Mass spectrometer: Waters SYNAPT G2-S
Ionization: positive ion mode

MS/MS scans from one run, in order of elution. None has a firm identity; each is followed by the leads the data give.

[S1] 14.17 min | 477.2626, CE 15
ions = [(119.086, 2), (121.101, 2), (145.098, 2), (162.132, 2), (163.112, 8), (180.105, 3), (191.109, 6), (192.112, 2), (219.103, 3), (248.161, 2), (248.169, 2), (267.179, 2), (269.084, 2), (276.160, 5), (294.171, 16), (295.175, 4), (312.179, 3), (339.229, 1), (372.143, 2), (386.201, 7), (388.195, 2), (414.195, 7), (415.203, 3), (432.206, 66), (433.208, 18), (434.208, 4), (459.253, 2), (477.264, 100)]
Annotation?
Losses from the precursor: C2H7N to 432.206, C3H9NO2 to 386.201.

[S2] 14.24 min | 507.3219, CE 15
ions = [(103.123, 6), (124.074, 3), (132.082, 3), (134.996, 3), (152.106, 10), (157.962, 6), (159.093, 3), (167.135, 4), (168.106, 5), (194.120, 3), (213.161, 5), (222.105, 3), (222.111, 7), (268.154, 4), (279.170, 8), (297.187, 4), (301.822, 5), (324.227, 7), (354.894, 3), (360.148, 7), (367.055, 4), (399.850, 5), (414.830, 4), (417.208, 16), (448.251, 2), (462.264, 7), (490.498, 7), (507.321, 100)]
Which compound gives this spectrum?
Losses from the precursor: C2H7N to 462.264, C3H9N to 448.251.

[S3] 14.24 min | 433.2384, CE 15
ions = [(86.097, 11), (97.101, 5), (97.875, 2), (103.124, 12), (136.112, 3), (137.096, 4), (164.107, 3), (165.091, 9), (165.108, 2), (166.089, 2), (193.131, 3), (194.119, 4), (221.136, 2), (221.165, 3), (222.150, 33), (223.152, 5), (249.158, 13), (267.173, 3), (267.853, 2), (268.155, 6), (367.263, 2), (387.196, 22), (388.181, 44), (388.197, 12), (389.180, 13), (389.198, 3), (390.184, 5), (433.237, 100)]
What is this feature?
Losses from the precursor: C2H7N to 388.181, C2H6O to 387.196. Ranked ion formulas (unconfirmed): C24H34KN4O+ (score 0.70, explains 100%). The first would be C24H34N4O as [M+K]+. Assuming C24H34KN4O+: fragment formulas: 388.181 C22H27KN3O+, 387.196 C22H28KN4+, 267.173 C19H23O+, 249.158 C14H26KO+, 193.131 C11H17N2O+, 164.107 C10H14NO+, 137.096 C9H13O+, 136.112 C9H14N+, 103.124 C5H15N2+, 97.101 C7H13+, 86.097 C5H12N+.

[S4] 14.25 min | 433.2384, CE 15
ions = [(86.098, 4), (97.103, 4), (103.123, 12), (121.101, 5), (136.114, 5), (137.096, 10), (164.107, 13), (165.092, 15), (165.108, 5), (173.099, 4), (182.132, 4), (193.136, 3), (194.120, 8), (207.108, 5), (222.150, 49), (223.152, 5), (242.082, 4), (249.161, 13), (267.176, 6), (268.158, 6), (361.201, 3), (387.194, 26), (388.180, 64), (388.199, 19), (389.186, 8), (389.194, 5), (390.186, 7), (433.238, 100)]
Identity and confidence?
Losses from the precursor: C2H7N to 388.180, C2H6O to 387.194.

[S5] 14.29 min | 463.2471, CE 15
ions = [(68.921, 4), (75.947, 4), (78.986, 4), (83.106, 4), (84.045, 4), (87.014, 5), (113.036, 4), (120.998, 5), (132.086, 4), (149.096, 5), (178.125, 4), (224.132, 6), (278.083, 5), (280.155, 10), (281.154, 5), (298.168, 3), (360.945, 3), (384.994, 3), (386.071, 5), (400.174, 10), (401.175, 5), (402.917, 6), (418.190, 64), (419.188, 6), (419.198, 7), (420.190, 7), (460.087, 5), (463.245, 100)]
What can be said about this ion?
Losses from the precursor: C2H7N to 418.190.

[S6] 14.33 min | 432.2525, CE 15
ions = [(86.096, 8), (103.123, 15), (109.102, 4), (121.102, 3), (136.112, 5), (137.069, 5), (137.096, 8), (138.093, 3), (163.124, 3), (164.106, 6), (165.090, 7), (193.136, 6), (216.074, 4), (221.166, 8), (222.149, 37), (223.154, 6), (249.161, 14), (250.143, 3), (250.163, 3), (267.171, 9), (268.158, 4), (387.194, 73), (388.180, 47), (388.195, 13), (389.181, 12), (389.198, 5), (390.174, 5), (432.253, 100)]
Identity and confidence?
Losses from the precursor: C2H7N to 387.194.

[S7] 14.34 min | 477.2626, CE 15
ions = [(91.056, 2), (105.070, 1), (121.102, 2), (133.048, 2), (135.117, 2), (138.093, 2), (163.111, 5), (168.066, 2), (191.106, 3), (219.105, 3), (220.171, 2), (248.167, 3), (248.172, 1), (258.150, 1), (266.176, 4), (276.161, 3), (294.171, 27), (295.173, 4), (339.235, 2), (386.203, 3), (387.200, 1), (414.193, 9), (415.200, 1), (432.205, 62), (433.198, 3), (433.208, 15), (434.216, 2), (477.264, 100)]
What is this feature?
Losses from the precursor: C2H7N to 432.205. Ranked ion formulas (unconfirmed): C22H41N2O7S+ (score 0.08, explains 97%).

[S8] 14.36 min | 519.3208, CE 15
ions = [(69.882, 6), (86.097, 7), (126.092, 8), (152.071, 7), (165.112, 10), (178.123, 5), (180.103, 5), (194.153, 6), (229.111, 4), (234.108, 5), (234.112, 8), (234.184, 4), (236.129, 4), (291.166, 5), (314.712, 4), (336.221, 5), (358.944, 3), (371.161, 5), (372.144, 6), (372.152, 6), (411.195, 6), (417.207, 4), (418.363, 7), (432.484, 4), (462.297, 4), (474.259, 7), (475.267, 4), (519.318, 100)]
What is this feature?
Losses from the precursor: C2H7N to 474.259.

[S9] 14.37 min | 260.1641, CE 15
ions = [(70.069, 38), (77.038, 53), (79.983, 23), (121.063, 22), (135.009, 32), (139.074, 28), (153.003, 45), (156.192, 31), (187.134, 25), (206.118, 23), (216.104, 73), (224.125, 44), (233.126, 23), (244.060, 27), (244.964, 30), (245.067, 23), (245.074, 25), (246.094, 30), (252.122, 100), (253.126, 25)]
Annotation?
Reads as multiply charged ion. This ion alone may not settle the call.

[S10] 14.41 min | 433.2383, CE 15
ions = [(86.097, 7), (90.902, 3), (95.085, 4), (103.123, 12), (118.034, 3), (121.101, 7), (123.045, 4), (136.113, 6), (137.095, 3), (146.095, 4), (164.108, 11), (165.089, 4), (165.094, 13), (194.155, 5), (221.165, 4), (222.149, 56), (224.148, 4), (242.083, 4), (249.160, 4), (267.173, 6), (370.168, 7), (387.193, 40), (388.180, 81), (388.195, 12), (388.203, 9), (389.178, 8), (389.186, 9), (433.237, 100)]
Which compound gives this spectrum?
Losses from the precursor: C2H7N to 388.180, C2H6O to 387.193.

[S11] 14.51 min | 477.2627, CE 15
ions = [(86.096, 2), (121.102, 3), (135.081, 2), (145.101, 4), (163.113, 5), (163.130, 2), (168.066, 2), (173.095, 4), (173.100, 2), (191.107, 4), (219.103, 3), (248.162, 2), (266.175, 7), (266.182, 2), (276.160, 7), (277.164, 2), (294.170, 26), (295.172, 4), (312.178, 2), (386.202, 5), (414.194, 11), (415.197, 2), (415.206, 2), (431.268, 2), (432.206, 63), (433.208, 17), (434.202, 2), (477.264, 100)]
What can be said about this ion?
Losses from the precursor: C2H7N to 432.206.

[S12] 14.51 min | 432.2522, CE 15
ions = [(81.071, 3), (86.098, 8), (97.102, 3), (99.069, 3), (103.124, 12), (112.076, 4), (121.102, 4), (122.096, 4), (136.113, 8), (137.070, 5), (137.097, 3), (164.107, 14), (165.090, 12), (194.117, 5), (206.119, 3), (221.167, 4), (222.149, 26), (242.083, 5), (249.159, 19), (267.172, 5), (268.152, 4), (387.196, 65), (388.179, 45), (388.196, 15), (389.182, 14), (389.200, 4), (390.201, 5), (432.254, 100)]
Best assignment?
Losses from the precursor: C2H7N to 387.196.

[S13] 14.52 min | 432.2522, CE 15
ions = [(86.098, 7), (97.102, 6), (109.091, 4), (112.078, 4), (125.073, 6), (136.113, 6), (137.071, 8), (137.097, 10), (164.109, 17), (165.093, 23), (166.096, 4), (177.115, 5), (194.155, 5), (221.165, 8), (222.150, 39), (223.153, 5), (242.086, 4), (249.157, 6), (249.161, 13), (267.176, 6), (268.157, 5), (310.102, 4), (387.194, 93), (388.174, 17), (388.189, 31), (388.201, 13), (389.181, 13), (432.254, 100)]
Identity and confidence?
Losses from the precursor: C2H7N to 387.194.

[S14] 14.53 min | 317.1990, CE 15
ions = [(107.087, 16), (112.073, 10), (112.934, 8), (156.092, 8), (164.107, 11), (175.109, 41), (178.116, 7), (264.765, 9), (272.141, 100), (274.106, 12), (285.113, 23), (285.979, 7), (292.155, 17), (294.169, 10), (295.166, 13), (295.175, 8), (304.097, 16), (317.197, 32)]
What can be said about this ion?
Losses from the precursor: C2H7N to 272.141.

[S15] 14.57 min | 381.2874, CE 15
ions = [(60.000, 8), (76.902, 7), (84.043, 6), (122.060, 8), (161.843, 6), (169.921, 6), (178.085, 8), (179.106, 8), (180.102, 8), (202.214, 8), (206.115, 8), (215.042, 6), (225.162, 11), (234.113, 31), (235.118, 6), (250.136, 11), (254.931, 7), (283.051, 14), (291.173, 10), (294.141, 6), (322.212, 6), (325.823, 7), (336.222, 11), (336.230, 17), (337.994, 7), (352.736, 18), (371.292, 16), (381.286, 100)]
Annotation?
Losses from the precursor: C2H7N to 336.230, C3H9N to 322.212.

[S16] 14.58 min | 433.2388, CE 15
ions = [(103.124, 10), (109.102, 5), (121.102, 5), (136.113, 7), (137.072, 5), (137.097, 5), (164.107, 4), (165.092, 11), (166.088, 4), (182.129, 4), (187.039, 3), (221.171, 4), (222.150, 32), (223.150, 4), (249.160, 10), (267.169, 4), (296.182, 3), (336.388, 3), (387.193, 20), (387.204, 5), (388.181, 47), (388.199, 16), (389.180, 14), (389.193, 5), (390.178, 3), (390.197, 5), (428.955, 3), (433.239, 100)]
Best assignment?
Losses from the precursor: C2H7N to 388.181, C2H6O to 387.193.

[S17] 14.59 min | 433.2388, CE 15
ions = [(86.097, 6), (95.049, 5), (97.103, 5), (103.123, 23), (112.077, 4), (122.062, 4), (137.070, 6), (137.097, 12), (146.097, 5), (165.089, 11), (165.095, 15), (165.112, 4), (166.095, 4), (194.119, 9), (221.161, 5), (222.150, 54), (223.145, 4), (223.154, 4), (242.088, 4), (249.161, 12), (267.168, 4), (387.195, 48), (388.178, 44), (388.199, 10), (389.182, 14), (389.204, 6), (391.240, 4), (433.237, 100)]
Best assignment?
Losses from the precursor: C2H7N to 388.178, C2H6O to 387.195.

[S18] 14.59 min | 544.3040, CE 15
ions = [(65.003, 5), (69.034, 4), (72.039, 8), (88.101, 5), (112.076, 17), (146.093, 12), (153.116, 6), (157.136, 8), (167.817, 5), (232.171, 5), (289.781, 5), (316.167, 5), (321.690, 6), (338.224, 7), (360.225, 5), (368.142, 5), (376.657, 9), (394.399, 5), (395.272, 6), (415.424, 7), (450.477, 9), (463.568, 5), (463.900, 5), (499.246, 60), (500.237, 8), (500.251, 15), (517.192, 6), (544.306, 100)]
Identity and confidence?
Losses from the precursor: C2H7N to 499.246.

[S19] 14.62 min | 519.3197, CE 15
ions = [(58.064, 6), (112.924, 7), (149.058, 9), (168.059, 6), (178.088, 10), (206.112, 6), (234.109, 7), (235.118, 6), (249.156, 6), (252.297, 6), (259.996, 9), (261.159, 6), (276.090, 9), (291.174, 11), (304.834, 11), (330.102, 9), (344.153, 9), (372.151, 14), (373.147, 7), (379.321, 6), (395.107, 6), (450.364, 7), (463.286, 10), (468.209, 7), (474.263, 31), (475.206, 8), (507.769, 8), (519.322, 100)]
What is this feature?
Losses from the precursor: C2H7N to 474.263.
